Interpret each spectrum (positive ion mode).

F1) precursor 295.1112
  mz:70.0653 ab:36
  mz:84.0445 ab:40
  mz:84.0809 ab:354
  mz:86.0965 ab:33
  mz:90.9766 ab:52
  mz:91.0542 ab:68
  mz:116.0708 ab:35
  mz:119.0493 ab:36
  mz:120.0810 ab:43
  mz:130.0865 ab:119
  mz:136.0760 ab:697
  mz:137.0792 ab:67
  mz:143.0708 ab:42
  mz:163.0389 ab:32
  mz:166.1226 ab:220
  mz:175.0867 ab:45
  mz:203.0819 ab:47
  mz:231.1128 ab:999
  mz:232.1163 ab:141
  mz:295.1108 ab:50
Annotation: Tentative formulas, best first: C14H19N2O3S+, score 0.60. If right, neutral C14H18N2O3S, [M+H]+. Assuming C14H19N2O3S+: fragments: 231.1128 C13H15N2O2+, 203.0819 C11H11N2O2+, 175.0867 C10H11N2O+, 166.1226 C10H16NO+, 143.0708 C7H11O3+, 136.0760 C8H10NO+, 130.0865 C6H12NO2+, 120.0810 C8H10N+, 91.0542 C7H7+, 84.0809 C5H10N+. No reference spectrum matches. Eluted at 2.0 min.

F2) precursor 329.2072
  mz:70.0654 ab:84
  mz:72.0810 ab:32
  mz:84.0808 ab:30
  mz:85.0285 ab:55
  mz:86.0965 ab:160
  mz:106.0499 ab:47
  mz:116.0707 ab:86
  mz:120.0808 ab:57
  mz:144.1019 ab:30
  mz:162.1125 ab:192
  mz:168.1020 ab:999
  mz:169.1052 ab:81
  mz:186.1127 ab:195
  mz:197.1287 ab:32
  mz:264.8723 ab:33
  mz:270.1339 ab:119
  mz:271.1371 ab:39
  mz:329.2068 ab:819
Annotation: Ion C16H29N2O5+, likely [M+H]+ of C16H28N2O5; structure open. Eluted at 2.1 min.
Fragment ions: 70.0654 = C4H8N+; 85.0285 = C4H5O2+; 86.0965 = C5H12N+; 106.0499 = C3H8NO3+; 116.0707 = C5H10NO2+; 120.0808 = C8H10N+; 162.1125 = C7H16NO3+; 168.1020 = C9H14NO2+; 186.1127 = C9H16NO3+; 270.1339 = C13H20NO5+ loss of C3H9N; 329.2068 = C16H29N2O5+ (precursor)
Candidates for C16H28N2O5 [M+H]+, with the chance of each: C[N+](C)(C)CC(CC(=O)[O-])OC(=O)CCC(=O)N1CCCCC1 (in silico) 0.18; none of these 0.82

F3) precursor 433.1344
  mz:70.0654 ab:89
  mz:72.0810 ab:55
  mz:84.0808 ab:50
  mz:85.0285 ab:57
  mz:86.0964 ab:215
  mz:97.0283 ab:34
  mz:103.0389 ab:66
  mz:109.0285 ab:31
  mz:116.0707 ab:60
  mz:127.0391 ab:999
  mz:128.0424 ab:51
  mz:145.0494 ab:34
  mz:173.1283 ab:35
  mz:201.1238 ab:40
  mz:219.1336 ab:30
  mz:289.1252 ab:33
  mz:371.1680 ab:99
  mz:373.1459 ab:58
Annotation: Low-mass fragments fit 127.0391 C6H7O3+, 116.0707 C5H10NO2+, 103.0389 C4H7O3+, 86.0964 C5H12N+, 85.0285 C4H5O2+, 72.0810 C4H10N+, 70.0654 C4H8N+. Possible markers: 86.0964 (leucine or isoleucine immonium). No confident formula. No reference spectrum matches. Eluted at 2.3 min.

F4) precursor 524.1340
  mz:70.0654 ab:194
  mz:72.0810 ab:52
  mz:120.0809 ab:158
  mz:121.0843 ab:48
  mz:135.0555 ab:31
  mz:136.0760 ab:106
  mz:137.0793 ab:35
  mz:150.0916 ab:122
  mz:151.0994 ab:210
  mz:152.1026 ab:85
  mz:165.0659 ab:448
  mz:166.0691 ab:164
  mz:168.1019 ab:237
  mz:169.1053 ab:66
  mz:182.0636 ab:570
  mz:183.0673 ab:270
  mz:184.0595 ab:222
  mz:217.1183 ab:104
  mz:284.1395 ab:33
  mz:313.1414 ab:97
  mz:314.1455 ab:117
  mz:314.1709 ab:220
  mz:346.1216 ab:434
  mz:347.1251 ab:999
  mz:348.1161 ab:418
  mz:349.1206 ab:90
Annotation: Low-mass fragments fit 168.1019 C9H14NO2+, 150.0916 C9H12NO+, 136.0760 C8H10NO+, 120.0809 C8H10N+, 72.0810 C4H10N+, 70.0654 C4H8N+. Possible markers: 120.0809 (phenylalanine immonium), 70.0654 (proline immonium). No confident formula. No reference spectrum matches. Eluted at 2.3 min.

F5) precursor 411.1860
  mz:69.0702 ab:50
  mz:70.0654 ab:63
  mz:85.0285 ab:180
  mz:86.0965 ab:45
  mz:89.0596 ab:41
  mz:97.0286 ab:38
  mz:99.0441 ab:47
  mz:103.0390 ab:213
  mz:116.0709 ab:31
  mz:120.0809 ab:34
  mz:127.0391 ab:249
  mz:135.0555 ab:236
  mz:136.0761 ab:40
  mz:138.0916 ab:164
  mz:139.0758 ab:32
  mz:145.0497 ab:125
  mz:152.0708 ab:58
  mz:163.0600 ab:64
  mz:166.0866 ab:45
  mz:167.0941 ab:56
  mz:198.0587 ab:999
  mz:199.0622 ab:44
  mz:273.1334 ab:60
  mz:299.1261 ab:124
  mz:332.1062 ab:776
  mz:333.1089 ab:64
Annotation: Ion formula probably C17H31O11+. This ion alone may not settle the call. Eluted at 2.3 min.

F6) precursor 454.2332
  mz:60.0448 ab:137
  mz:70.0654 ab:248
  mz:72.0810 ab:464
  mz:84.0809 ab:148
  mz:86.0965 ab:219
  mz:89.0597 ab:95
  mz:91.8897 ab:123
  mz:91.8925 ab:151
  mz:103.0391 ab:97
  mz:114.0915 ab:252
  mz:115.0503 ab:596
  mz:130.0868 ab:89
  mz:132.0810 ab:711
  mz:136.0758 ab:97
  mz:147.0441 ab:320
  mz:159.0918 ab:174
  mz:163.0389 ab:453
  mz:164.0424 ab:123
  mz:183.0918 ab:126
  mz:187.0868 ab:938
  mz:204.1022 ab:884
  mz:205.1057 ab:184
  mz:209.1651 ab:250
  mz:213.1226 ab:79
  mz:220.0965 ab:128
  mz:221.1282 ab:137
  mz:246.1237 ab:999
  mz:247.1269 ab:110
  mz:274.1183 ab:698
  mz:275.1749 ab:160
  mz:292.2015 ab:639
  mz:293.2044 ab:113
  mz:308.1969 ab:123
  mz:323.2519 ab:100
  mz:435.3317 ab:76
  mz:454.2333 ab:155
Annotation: Ion C25H32N3O5+, likely [M+H]+ of C25H31N3O5; structure open. Eluted at 2.7 min.
Fragment ions: 60.0448 = C2H6NO+; 70.0654 = C4H8N+; 72.0810 = C4H10N+; 84.0809 = C5H10N+; 86.0965 = C5H12N+; 103.0391 = C4H7O3+; 114.0915 = C6H12NO+; 115.0503 = C4H7N2O2+; 130.0868 = C6H12NO2+; 132.0810 = C9H10N+; 136.0758 = C8H10NO+; 147.0441 = C9H7O2+; 159.0918 = C10H11N2+; 163.0389 = C9H7O3+; 183.0918 = C12H11N2+; 187.0868 = C11H11N2O+; 204.1022 = C12H14NO2+; 209.1651 = C12H21N2O+; 213.1226 = C10H17N2O3+; 220.0965 = C12H14NO3+; 221.1282 = C12H17N2O2+; 246.1237 = C13H16N3O2+; 274.1183 = C14H16N3O3+; 275.1749 = C16H23N2O2+; 292.2015 = C16H26N3O2+; 308.1969 = C16H26N3O3+; 454.2333 = C25H32N3O5+ (precursor)
Candidates for C25H31N3O5 [M+H]+, with the chance of each: Cenerimod, CCc1cc(-c2noc(-c3cc(OC)nc(C4CCCC4)c3)n2)cc(C)c1OCC(O)CO 0.10; none of these 0.90

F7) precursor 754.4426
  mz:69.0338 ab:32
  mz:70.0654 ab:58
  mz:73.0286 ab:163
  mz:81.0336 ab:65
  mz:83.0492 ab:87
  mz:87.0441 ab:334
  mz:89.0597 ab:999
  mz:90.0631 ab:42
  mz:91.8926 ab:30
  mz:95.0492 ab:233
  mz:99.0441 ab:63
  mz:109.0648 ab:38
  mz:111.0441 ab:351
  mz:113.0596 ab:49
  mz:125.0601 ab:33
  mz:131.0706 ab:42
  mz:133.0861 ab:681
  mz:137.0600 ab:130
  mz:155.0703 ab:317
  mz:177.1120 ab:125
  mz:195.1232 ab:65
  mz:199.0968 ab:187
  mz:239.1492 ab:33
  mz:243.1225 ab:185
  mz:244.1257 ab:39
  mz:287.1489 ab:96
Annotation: Ion formula probably C32H68NO18+. This ion alone may not settle the call. Eluted at 2.7 min.
Fragment ions: 70.0654 = C4H8N+; 73.0286 = C3H5O2+; 81.0336 = C5H5O+; 83.0492 = C5H7O+; 87.0441 = C4H7O2+; 89.0597 = C4H9O2+; 95.0492 = C6H7O+; 99.0441 = C5H7O2+; 111.0441 = C6H7O2+; 113.0596 = C6H9O2+; 131.0706 = C6H11O3+; 133.0861 = C6H13O3+; 137.0600 = C8H9O2+; 155.0703 = C8H11O3+; 177.1120 = C8H17O4+; 195.1232 = C8H19O5+; 199.0968 = C10H15O4+; 243.1225 = C12H19O5+; 287.1489 = C14H23O6+

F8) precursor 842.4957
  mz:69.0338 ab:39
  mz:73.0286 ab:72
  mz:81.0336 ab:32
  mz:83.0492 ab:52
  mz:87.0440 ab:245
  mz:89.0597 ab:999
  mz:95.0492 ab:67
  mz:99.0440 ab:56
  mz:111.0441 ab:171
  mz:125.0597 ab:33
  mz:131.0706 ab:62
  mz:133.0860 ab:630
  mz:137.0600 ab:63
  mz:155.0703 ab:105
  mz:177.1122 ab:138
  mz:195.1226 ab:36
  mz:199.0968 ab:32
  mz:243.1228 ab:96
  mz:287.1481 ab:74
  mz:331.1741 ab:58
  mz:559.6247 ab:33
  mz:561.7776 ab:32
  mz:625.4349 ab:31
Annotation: Low-mass fragments fit 155.0703 C8H11O3+, 137.0600 C8H9O2+, 133.0860 C6H13O3+, 131.0706 C6H11O3+, 111.0441 C6H7O2+, 99.0440 C5H7O2+, 95.0492 C6H7O+, 89.0597 C4H9O2+, 87.0440 C4H7O2+, 83.0492 C5H7O+, 73.0286 C3H5O2+. Possible markers: 133.0860 (polyethylene glycol unit), 89.0597 (polyethylene glycol unit). No confident formula. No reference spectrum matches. Eluted at 2.8 min.

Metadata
Organism or sample type: Homo sapiens
Instrument: Q Exactive
Preparation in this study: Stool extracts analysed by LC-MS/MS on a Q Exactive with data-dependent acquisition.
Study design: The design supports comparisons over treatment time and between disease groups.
Clinical group: Crohn's disease
Time: week 6
Material: feces
Title: Untargeted Metabolomics Samples UCSD
